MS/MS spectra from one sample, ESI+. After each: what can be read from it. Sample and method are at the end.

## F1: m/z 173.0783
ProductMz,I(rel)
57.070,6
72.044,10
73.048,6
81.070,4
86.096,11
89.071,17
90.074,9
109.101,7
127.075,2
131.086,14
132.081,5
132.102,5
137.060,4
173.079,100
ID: By mass alone: 57.070 C4H9+. Observed at 541 s.

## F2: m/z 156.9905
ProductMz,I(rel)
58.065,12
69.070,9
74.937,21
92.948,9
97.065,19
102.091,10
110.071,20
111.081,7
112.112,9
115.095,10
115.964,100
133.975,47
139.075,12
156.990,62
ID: Unknown. Observed at 543 s.

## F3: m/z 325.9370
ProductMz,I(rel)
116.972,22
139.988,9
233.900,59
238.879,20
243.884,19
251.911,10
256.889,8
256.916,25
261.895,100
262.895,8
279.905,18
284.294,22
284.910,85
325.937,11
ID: Likely inorganic or metal-containing ion. Observed at 546 s.

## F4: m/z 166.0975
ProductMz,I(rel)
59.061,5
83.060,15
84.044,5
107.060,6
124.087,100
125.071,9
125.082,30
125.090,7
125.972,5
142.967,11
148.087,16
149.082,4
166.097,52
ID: C8H12N3O+; most likely C8H11N3O as [M+H]+. No structure assigned. Observed at 547 s.
Peak formulas, by exact mass: 59.061 = C2H7N2+ | 83.060 = C4H7N2+ (C4H5NO lost) | 84.044 = C4H6NO+ (C4H6N2 lost) | 107.060 = C6H7N2+ (C2H5NO lost) | 124.087 = C6H10N3+ (C2H2O lost) | 125.071 = C6H9N2O+ (C2H3N lost) | 148.087 = C8H10N3+ (H2O lost) | 166.097 = precursor
Possible structures for C8H11N3O [M+H]+ (probability): N-(2,5-dimethylpyrimidin-4-yl)acetamide, CC(=O)Nc1nc(C)ncc1C (in silico), p=9% | CC(=O)Nc1cnc(C)nc1C (in silico), p=4% | CC(=O)Nc1nc(C)cnc1C (in silico), p=4% | none of these, p=83%

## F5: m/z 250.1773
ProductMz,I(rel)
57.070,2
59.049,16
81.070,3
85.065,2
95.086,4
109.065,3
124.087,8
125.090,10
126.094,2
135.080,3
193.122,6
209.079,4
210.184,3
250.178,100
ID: Tentatively 13-aminotridec-8-enoic acid, NCCCCC=CCCCCCCC(=O)O or a related isomer (C13H25NO2, [M+Na]+). This ion alone may not settle the call. Observed at 548 s.
Peak formulas, by exact mass: 57.070 = C4H9+ | 59.049 = C3H7O+ | 81.070 = C6H9+ | 85.065 = C5H9O+ | 95.086 = C7H11+ | 109.065 = C7H9O+ | 135.080 = C9H11O+ | 210.184 = C13H24NO+ (HNaO lost) | 250.178 = precursor

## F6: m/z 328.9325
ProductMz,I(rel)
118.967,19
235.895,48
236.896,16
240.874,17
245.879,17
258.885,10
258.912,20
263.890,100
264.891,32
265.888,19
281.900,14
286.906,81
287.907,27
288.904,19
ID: Likely inorganic or metal-containing ion. Observed at 548 s.

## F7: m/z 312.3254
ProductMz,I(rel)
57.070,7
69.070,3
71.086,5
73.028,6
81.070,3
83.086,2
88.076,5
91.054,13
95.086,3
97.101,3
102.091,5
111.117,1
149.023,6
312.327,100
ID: Composition C20H42NO+; not identified further. Observed at 549 s.
Peak formulas, by exact mass: 57.070 = C4H9+ | 69.070 = C5H9+ | 71.086 = C5H11+ | 81.070 = C6H9+ | 83.086 = C6H11+ | 88.076 = C4H10NO+ | 95.086 = C7H11+ | 97.101 = C7H13+ | 102.091 = C5H12NO+ | 111.117 = C8H15+ | 312.327 = precursor

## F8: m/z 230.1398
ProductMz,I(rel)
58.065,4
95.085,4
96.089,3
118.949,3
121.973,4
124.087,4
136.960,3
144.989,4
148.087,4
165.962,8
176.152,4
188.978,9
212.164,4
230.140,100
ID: Composition C12H16N5+; not identified further. A better scan would help confirm this. Observed at 549 s.

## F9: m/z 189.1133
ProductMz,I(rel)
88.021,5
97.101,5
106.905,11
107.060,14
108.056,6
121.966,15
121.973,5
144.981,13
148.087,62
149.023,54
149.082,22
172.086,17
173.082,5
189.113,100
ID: Ion formula probably C10H13N4+. Observed at 550 s.
Peak formulas, by exact mass: 107.060 = C6H7N2+ (C4H6N2 lost) | 108.056 = C5H6N3+ (C5H7N lost) | 148.087 = C8H10N3+ (C2H3N lost) | 149.082 = C7H9N4+ (C3H4 lost) | 172.086 = C10H10N3+ (NH3 lost) | 173.082 = C9H9N4+ (CH4 lost) | 189.113 = precursor

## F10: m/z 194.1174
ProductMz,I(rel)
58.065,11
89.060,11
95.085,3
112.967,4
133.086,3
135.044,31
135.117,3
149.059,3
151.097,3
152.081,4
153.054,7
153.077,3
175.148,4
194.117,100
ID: C11H16NO2+; most likely C11H15NO2 as [M+H]+. No structure assigned. Observed at 551 s.
Peak formulas, by exact mass: 58.065 = C3H8N+ | 95.085 = C7H11+ (C4H5NO2 lost) | 135.044 = C8H7O2+ (C3H9N lost) | 135.117 = C10H15+ (CHNO2 lost) | 149.059 = C9H9O2+ (C2H7N lost) | 194.117 = precursor
Possible structures for C11H15NO2 [M+H]+ (probability): CNC(C)Cc1cccc(C(=O)O)c1 (in silico), p=6% | 4-[2-(methylamino)propyl]benzoic acid, CNC(C)Cc1ccc(C(=O)O)cc1, p=4% | none of these, p=90%

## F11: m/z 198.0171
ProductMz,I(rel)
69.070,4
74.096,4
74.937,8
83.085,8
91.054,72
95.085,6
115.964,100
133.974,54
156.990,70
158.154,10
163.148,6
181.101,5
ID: No annotation. Observed at 551 s.

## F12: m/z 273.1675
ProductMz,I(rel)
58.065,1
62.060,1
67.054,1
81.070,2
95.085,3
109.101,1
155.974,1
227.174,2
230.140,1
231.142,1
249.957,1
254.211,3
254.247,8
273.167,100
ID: Ion formula probably C12H26NaO5+. May be an in-source fragment. Observed at 552 s.

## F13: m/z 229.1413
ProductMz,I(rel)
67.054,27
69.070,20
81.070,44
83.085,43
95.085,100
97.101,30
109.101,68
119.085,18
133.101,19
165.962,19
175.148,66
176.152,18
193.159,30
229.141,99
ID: No confident match or formula. Observed at 554 s.

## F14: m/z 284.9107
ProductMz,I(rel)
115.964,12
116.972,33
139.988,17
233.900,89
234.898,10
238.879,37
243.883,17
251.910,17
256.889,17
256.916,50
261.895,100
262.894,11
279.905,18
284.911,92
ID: Likely inorganic or metal-containing ion. Observed at 557 s.

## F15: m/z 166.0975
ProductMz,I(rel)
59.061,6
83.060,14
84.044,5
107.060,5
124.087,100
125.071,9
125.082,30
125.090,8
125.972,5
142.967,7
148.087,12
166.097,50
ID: C8H12N3O+; most likely C8H11N3O as [M+H]+. No structure assigned. Observed at 558 s.
Peak formulas, by exact mass: 59.061 = C2H7N2+ | 83.060 = C4H7N2+ (C4H5NO lost) | 84.044 = C4H6NO+ (C4H6N2 lost) | 107.060 = C6H7N2+ (C2H5NO lost) | 124.087 = C6H10N3+ (C2H2O lost) | 125.071 = C6H9N2O+ (C2H3N lost) | 148.087 = C8H10N3+ (H2O lost) | 166.097 = precursor
Possible structures for C8H11N3O [M+H]+ (probability): N-(2,5-dimethylpyrimidin-4-yl)acetamide, CC(=O)Nc1nc(C)ncc1C (in silico), p=9% | CC(=O)Nc1cnc(C)nc1C (in silico), p=4% | CC(=O)Nc1nc(C)cnc1C (in silico), p=4% | none of these, p=83%

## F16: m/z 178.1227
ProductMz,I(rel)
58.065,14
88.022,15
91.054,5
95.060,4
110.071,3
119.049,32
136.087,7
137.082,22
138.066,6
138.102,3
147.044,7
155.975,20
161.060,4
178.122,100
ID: C11H16NO+; most likely C11H16NO as [M]+. No structure assigned. Observed at 558 s.

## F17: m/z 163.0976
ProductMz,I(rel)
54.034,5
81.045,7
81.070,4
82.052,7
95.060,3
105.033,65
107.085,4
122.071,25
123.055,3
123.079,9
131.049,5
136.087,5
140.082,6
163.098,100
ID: Composition C8H11N4+; not identified further. Observed at 558 s.

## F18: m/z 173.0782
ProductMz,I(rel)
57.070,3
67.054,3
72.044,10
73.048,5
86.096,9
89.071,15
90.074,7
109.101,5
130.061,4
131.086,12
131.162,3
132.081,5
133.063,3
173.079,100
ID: By mass alone: 57.070 C4H9+. Observed at 560 s.

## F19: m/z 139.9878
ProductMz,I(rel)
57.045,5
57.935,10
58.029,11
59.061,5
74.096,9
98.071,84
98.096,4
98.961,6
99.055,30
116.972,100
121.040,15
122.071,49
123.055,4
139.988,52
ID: Unassigned. Observed at 561 s.

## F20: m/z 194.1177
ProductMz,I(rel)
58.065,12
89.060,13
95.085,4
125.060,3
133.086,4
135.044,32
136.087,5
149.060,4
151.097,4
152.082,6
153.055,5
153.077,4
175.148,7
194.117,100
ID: C11H16NO2+; most likely C11H15NO2 as [M+H]+. No structure assigned. Observed at 562 s.
Peak formulas, by exact mass: 58.065 = C3H8N+ | 95.085 = C7H11+ (C4H5NO2 lost) | 125.060 = C7H9O2+ (C4H7N lost) | 135.044 = C8H7O2+ (C3H9N lost) | 149.060 = C9H9O2+ (C2H7N lost) | 194.117 = precursor

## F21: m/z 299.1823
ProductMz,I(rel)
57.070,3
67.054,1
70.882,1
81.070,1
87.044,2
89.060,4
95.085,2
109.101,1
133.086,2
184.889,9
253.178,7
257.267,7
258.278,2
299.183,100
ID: C14H28NaO5+; most likely C14H28O5 as [M+Na]+. No structure assigned. This ion alone may not settle the call. Observed at 563 s.
Peak formulas, by exact mass: 57.070 = C4H9+ | 67.054 = C5H7+ | 81.070 = C6H9+ | 87.044 = C4H7O2+ | 89.060 = C4H9O2+ | 95.085 = C7H11+ | 109.101 = C8H13+ | 133.086 = C6H13O3+ | 253.178 = C13H26NaO3+ (CH2O2 lost) | 299.183 = precursor

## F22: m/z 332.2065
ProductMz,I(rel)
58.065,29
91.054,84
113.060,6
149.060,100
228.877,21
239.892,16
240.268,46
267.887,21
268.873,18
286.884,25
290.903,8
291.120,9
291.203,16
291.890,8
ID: Ion formula probably C16H30NO6+. This spectrum alone may not be enough to confirm it. Observed at 564 s.
Peak formulas, by exact mass: 58.065 = C3H8N+ | 91.054 = C7H7+ | 113.060 = C6H9O2+ | 149.060 = C9H9O2+

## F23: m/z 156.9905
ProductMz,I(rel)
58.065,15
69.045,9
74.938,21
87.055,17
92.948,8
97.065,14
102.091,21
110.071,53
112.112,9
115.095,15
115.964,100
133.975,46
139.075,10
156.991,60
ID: No confident match or formula. Observed at 566 s.

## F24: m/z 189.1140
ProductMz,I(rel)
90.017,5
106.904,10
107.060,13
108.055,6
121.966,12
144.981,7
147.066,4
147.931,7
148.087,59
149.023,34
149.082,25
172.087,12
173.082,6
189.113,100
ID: Ion formula probably C10H13N4+. Observed at 566 s.
Peak formulas, by exact mass: 107.060 = C6H7N2+ (C4H6N2 lost) | 108.055 = C5H6N3+ (C5H7N lost) | 147.066 = C7H7N4+ (C3H6 lost) | 148.087 = C8H10N3+ (C2H3N lost) | 149.082 = C7H9N4+ (C3H4 lost) | 172.087 = C10H10N3+ (NH3 lost) | 173.082 = C9H9N4+ (CH4 lost) | 189.113 = precursor

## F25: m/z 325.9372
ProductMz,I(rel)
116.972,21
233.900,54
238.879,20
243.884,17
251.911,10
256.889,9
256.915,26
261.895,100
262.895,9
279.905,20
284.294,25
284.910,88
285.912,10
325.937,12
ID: Likely inorganic or metal-containing ion. Observed at 567 s.

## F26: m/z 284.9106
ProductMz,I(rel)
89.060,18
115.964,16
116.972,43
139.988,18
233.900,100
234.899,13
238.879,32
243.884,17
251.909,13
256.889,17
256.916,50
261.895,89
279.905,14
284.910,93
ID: Likely inorganic or metal-containing ion. Observed at 569 s.

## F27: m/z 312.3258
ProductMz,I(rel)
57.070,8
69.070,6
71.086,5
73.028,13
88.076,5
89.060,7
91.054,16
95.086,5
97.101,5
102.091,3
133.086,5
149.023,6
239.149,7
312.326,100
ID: Composition C20H42NO+; not identified further. May be an in-source fragment. Observed at 570 s.

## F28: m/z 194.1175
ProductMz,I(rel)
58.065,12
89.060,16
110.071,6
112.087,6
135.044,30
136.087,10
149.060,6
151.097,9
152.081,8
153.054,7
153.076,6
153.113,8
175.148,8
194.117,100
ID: C11H16NO2+; most likely C11H15NO2 as [M+H]+. No structure assigned. Observed at 572 s.
Peak formulas, by exact mass: 58.065 = C3H8N+ | 135.044 = C8H7O2+ (C3H9N lost) | 149.060 = C9H9O2+ (C2H7N lost) | 194.117 = precursor
Possible structures for C11H15NO2 [M+H]+ (probability): 1,3-Benzodioxolylbutanamine, CCC(N)Cc1ccc2c(c1)OCO2, p=10% | CNC(C)Cc1cccc(C(=O)O)c1 (in silico), p=3% | none of these, p=87%

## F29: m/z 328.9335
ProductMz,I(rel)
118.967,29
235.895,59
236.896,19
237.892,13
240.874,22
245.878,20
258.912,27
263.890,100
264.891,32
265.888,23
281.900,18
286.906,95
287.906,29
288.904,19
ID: Likely inorganic or metal-containing ion. Observed at 573 s.

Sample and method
Mass spectrometer: Q Exactive
Run type: blank
Method: C18 positive ESI Q Exactive Plus
Project: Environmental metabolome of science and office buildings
Tags: built environment
